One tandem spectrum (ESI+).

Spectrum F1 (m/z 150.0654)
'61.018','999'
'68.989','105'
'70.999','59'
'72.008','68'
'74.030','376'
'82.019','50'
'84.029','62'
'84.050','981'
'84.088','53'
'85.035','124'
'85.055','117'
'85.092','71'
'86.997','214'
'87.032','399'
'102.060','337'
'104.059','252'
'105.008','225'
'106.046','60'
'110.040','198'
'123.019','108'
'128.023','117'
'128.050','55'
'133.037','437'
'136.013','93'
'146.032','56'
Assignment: Losses from the precursor: C2H7N to 105.008. RT 25 s.

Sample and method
Species: Mus musculus
Instrument: impact
Extract: 50% methanol
Time: day 17 post-infection
Latitude and longitude as deposited: 32.84 N, 117.26 W
Method: LC-MS C18 positive ESI, maXis Impact
Treatment: Trypanosoma cruzi infection (CL+Luc)
Health: Chagas disease (infected)
Infection phase: post
Material: feces
Tags: Chagas, fecal, Trypanosoma cruzi
Accession: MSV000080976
